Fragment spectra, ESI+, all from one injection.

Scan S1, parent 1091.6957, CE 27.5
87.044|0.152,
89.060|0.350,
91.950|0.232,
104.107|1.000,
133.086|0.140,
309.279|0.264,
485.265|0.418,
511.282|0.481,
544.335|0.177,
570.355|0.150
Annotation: Tentative composition C56H105N2O14P2+. This ion alone may not settle the call. Elutes at 3.5 min.
Peaks: 87.044 C4H7O2+; 104.107 C5H14NO+; 309.279 C20H37O2+

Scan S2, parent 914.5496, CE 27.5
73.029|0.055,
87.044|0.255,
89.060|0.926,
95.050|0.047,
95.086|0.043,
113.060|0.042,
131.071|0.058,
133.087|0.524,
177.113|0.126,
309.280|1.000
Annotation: By mass alone: 89.060 C4H9O2+, 87.044 C4H7O2+, 73.029 C3H5O2+. The spectrum may be mixed. Elutes at 3.5 min.

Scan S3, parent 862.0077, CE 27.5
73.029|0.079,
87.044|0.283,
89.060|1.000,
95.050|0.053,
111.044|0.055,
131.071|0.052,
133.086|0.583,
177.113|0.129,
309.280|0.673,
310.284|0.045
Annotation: By mass alone: 89.060 C4H9O2+, 87.044 C4H7O2+, 73.029 C3H5O2+. The spectrum may be mixed. Elutes at 3.5 min.

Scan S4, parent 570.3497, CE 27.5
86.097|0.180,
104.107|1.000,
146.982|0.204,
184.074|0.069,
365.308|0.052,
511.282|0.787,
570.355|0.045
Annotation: A weak lead: LPC 20:2, C28H54NO7P, [M+Na]+. Elutes at 3.5 min.
Peaks: 86.097 C5H12N+; 104.107 C5H14NO+; 146.982 C2H5NaO4P+; 365.308 C23H41O3+; 511.282 C25H45NaO7P+ (loss of C3H9N); 570.355 C28H54NNaO7P+ precursor

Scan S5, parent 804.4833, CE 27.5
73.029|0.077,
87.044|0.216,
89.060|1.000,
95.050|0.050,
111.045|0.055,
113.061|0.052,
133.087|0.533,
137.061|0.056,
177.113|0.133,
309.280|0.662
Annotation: By mass alone: 89.060 C4H9O2+, 87.044 C4H7O2+, 73.029 C3H5O2+. The spectrum may be mixed. Elutes at 3.5 min.

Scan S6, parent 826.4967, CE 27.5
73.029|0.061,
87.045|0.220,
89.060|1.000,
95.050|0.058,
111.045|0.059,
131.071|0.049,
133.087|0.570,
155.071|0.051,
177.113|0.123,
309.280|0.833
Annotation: By mass alone: 89.060 C4H9O2+, 87.045 C4H7O2+, 73.029 C3H5O2+. The spectrum may be mixed. Elutes at 3.5 min.

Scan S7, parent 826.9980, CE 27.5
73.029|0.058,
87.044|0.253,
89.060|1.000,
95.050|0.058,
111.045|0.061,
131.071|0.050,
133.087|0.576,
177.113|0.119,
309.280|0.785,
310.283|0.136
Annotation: By mass alone: 89.060 C4H9O2+, 87.044 C4H7O2+, 73.029 C3H5O2+. The spectrum may be mixed. Elutes at 3.5 min.

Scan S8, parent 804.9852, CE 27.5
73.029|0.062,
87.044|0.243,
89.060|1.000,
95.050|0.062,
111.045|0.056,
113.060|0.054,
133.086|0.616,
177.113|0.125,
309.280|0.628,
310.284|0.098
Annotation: By mass alone: 89.060 C4H9O2+, 87.044 C4H7O2+, 73.029 C3H5O2+. The spectrum may be mixed. Elutes at 3.5 min.

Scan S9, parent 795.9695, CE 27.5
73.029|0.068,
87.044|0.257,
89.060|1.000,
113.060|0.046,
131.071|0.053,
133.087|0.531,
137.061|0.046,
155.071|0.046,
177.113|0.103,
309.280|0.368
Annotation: By mass alone: 89.060 C4H9O2+, 87.044 C4H7O2+, 73.029 C3H5O2+. The spectrum may be mixed. Elutes at 3.5 min.

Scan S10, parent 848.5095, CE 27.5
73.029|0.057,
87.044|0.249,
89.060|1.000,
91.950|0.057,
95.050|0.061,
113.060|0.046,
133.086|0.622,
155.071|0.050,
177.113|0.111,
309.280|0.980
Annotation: By mass alone: 89.060 C4H9O2+, 87.044 C4H7O2+, 73.029 C3H5O2+. The spectrum may be mixed. Elutes at 3.5 min.

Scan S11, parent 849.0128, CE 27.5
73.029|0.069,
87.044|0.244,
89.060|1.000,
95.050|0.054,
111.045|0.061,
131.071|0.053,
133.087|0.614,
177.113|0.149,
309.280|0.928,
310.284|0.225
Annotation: By mass alone: 89.060 C4H9O2+, 87.044 C4H7O2+, 73.029 C3H5O2+. The spectrum may be mixed. Elutes at 3.6 min.

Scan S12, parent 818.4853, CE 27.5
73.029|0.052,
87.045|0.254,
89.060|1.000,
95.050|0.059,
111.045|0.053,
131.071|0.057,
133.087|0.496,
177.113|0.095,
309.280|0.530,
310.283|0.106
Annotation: By mass alone: 89.060 C4H9O2+, 87.045 C4H7O2+, 73.029 C3H5O2+. The spectrum may be mixed. Elutes at 3.6 min.

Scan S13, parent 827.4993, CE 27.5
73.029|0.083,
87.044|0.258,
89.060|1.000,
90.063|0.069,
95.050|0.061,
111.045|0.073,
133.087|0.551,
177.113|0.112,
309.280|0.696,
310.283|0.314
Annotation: By mass alone: 89.060 C4H9O2+, 87.044 C4H7O2+, 73.029 C3H5O2+. The spectrum may be mixed. Elutes at 3.6 min.

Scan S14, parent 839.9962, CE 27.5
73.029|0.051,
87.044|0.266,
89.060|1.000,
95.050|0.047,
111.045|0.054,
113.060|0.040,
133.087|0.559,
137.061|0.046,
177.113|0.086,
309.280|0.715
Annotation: By mass alone: 89.060 C4H9O2+, 87.044 C4H7O2+, 73.029 C3H5O2+. The spectrum may be mixed. Elutes at 3.6 min.

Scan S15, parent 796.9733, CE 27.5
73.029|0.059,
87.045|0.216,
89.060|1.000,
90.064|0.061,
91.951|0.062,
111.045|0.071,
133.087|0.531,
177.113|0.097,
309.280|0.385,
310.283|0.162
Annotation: By mass alone: 89.060 C4H9O2+, 87.045 C4H7O2+, 73.029 C3H5O2+. The spectrum may be mixed. Elutes at 3.6 min.

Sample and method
Instrument: Thermo Q Exactive Orbitrap
This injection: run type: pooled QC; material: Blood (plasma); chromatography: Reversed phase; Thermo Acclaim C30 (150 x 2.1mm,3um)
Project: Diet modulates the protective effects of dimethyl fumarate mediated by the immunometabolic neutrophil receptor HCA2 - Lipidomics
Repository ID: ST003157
